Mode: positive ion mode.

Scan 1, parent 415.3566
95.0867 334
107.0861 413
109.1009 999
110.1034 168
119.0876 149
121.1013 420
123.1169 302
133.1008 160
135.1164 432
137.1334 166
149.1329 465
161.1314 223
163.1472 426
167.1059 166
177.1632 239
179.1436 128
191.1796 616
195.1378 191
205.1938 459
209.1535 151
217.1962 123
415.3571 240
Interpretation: Fragments: 205.1938 C15H25+, 191.1796 C14H23+, 149.1329 C11H17+, 109.1009 C8H13+. C28H47O2+; most likely C28H46O2 as [M+H]+. No structure assigned. Confidence 0.81. tR 8.6 min.

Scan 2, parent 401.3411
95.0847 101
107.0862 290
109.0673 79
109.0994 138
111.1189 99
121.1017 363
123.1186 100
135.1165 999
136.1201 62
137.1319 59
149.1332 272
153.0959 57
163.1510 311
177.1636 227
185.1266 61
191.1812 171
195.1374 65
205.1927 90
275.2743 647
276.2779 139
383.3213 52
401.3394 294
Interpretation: Main product ions: 275.2743 C20H35+, 135.1165 C10H15+, 121.1017 C9H13+. C27H45O2+; most likely C27H44O2 as [M+H]+. No structure assigned. Confidence 0.78. tR 8.5 min.

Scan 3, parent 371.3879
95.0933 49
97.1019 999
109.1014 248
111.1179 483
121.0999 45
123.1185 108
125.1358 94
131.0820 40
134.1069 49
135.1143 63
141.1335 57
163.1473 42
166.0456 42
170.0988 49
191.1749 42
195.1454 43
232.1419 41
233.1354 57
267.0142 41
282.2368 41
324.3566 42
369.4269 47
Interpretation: Small ions: 109.1014 C8H13+, 97.1019 C7H13+. No confident formula. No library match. tR 8.5 min.

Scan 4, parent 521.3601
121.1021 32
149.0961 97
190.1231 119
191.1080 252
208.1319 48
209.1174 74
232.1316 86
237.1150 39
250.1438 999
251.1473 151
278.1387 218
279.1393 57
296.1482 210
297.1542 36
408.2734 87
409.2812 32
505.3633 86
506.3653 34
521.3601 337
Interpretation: The ion is C32H50NaO4+. This scan alone may not settle the call. Much of the strong signal is not assigned to this ion. tR 8.7 min.

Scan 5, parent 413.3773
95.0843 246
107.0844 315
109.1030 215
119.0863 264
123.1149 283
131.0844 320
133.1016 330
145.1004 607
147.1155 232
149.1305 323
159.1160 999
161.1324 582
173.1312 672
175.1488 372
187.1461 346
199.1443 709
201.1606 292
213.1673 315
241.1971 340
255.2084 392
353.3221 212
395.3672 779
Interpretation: Mass differences fit H2O to 395.3672. The ion is C29H49O+. This scan alone may not settle the call. tR 8.5 min.

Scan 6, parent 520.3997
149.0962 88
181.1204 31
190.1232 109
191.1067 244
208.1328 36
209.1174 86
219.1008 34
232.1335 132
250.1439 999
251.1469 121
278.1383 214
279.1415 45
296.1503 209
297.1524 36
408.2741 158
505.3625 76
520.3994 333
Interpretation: Formula candidates: C31H54NO5+, score 0.81. Assuming C31H54NO5+: main product ions: 278.1383 C15H20NO4+, 250.1439 C14H20NO3+, 191.1067 C12H15O2+. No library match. tR 8.7 min.

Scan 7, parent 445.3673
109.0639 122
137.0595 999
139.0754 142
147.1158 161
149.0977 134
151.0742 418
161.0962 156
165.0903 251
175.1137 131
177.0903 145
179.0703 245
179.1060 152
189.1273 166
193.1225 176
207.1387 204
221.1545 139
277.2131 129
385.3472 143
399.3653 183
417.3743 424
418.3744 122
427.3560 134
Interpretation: Mass differences fit H2O to 427.3560, CO to 417.3743, C2H4O2 to 385.3472. Fragments: 417.3743 C28H49O2+, 207.1387 C13H19O2+, 193.1225 C12H17O2+, 179.0703 C10H11O3+, 165.0903 C10H13O2+, 137.0595 C8H9O2+. Tentative composition C29H49O3+. Confidence 0.55. tR 8.7 min.

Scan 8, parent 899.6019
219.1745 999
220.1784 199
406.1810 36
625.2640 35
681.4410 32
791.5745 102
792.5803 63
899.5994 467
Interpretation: Tentative composition C56H83O9+. Another ion of the same compound would help confirm this. Confidence 0.74. tR 8.7 min.

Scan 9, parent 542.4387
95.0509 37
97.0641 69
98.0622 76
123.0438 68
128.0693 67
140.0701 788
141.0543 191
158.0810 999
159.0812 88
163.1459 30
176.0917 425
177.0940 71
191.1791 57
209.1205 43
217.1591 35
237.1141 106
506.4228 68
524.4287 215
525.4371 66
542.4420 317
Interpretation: Mass differences fit H2O to 524.4287. Formula candidates: C31H60NO6+, score 0.87. The first would be C31H59NO6 as [M+H]+. Assuming C31H60NO6+: fragment formulas: 524.4287 C31H58NO5+, 176.0917 C7H14NO4+, 158.0810 C7H12NO3+, 140.0701 C7H10NO2+. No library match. tR 8.5 min.

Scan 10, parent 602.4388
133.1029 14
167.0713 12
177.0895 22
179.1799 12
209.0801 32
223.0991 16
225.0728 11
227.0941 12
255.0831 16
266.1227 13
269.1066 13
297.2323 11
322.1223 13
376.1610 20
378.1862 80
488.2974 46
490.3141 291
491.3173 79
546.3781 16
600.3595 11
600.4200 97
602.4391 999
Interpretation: Peaks explained: 546.3781 C30H53NNaO6+, 490.3141 C26H45NNaO6+, 488.2974 C26H43NNaO6+, 255.0831 C10H16NaO6+, 209.0801 C11H13O4+, 179.1799 C13H23+. Tentative composition C34H61NNaO6+. Likely class: Benzene and substituted derivatives. Confidence 0.83. tR 8.8 min.

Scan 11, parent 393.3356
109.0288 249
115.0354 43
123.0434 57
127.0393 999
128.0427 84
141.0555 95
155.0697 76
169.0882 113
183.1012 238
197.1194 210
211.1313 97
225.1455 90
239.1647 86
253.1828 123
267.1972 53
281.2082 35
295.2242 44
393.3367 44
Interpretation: Tentative composition C25H45O3+. This scan alone may not settle the call. Confidence 0.81. tR 8.8 min.
Structure candidates for C25H44O3 [M+H]+, most likely first: 0.09 CCC1C(O)C2C3CCC(C(C)CCO)C3(C)CCC2C2(C)CCC(O)CC12 | 0.04 3-(8-butylpentadecan-8-yloxy)benzene-1,2-diol, CCCCCCCC(CCCC)(CCCCCCC)Oc1cccc(O)c1O | 0.04 3-(6-pentyltetradecan-6-yloxy)benzene-1,2-diol, CCCCCCCCC(CCCCC)(CCCCC)Oc1cccc(O)c1O | 0.03 3-(7-hexyltridecan-7-yloxy)benzene-1,2-diol, CCCCCCC(CCCCCC)(CCCCCC)Oc1cccc(O)c1O | 0.80 other

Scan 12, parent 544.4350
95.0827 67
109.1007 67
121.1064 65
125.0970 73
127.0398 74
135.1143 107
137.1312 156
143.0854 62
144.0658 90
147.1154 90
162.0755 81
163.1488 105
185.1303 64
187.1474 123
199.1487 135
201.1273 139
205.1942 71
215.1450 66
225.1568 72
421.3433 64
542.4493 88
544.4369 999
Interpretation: Assigned ions: 201.1273 C14H17O+, 199.1487 C15H19+. Tentative composition C34H58NO4+. tR 8.7 min.

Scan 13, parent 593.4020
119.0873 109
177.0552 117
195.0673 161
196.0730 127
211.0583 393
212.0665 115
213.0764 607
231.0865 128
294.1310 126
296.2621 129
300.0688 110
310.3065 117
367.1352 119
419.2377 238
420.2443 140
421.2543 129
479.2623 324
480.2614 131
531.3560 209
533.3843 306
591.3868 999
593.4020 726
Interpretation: The ion is C32H58NaO8+. This scan alone may not settle the call. tR 8.7 min.

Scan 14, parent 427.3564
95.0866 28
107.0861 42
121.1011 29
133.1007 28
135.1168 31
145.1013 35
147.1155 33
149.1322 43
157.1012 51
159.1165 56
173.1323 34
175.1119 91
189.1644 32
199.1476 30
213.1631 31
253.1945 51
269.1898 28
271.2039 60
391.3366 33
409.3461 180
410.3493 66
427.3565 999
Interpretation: Mass differences fit H2O to 409.3461, 2 H2O to 391.3366. Fragment formulas: 409.3461 C29H45O+, 253.1945 C19H25+, 175.1119 C12H15O+, 159.1165 C12H15+. C29H47O2+; most likely C29H46O2 as [M+H]+. No structure assigned. Confidence 0.79. tR 8.5 min.

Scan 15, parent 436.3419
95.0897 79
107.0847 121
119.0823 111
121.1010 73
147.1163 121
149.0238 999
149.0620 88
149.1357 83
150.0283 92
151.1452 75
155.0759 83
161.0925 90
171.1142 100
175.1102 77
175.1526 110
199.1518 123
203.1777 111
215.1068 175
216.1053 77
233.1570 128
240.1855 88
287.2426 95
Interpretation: Peaks explained: 215.1068 C14H15O2+, 149.0238 C8H5O3+. Tentative composition C26H46NO4+. Confidence 0.89. tR 8.4 min.
Structure candidates for C26H42O4 [M+NH4]+, most likely first: 0.10 Dinonyl phthalate, CCCCCCCCCOC(=O)c1ccccc1C(=O)OCCCCCCCCC | 0.04 Octyl decyl phthalate, CCCCCCCCCCOC(=O)c1ccccc1C(=O)OCCCCCCCC | 0.03 bis(2-ethylheptyl) benzene-1,2-dicarboxylate, CCCCCC(CC)COC(=O)c1ccccc1C(=O)OCC(CC)CCCCC | 0.83 other

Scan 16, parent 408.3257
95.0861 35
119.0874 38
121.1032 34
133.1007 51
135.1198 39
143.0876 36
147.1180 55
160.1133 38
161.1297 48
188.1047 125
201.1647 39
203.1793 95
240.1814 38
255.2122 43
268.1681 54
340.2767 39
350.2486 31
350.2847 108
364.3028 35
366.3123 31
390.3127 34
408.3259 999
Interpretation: Assigned ions: 350.2847 C25H36N+, 203.1793 C15H23+. C28H42NO+; most likely C28H41NO as [M+H]+. No structure assigned. tR 8.9 min.

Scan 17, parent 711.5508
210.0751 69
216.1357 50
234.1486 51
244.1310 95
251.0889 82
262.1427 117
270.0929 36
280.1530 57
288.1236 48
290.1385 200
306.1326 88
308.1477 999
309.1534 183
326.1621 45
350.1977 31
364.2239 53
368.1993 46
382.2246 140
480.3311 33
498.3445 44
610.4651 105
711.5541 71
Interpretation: Formula candidates: C40H75N2O8+, score 0.31. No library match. tR 8.7 min.

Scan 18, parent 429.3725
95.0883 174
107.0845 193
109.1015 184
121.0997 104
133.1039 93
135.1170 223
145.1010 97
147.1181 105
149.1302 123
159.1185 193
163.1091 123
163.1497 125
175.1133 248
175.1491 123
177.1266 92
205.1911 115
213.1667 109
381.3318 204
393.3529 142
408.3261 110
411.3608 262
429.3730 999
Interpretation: Mass differences fit H2O to 411.3608, 2 H2O to 393.3529. The ion is C29H49O2+. This scan alone may not settle the call. tR 8.6 min.

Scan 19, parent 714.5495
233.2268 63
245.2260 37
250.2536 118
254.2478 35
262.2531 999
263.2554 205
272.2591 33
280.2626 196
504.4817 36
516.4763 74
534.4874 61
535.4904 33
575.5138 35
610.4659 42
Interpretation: Main product ions: 280.2626 C18H34NO+, 262.2531 C18H32N+, 250.2536 C17H32N+. A weak lead: HexCer 34:2;O3, C40H75NO9, [M+H]+. Confidence 0.51. tR 8.6 min.

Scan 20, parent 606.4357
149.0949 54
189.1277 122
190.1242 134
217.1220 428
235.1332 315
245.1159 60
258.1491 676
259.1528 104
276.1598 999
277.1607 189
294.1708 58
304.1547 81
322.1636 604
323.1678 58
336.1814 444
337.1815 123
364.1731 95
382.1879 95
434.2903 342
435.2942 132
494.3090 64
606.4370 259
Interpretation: Tentative composition C35H60NO7+. This scan alone may not settle the call. Confidence 0.76. tR 8.5 min.

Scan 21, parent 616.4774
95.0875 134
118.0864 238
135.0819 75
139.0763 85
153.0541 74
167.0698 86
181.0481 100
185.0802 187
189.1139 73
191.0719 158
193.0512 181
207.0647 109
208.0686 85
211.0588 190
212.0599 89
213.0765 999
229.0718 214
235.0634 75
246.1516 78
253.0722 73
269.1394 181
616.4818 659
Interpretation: Likely siloxane background ion. This scan alone may not settle the call. Confidence 0.93. tR 8.6 min.

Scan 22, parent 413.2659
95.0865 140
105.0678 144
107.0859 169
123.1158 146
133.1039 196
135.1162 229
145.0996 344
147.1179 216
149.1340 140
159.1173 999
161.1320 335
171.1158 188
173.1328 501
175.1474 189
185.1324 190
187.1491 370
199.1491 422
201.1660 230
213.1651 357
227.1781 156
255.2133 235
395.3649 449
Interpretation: Tentatively Diisooctyl phthalate, CC(C)CCCCCOC(=O)c1ccccc1C(=O)OCCCCCC(C)C or a related isomer (C24H38O4, [M+Na]+). Likely class: Benzene and substituted derivatives. This scan alone may not settle the call. Confidence 0.52. tR 8.4 min.
Structure candidates for C24H38O4 [M+Na]+, most likely first: 0.30 Dioctyl Phthalate, CCCCCCCCOC(=O)c1ccccc1C(=O)OCCCCCCCC | 0.11 Diisooctyl phthalate, CC(C)CCCCCOC(=O)c1ccccc1C(=O)OCCCCCC(C)C | 0.06 CCCCCCC(C)OC(=O)c1ccccc1C(=O)OC(C)CCCCCC | 0.53 other

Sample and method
Organism: Atta texana
Instrument: maXis
Material: fungus garden
Method: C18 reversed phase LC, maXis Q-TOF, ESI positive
Extract: dichloromethane-methanol (2:1)
Setting: fungus garden layer B
Study: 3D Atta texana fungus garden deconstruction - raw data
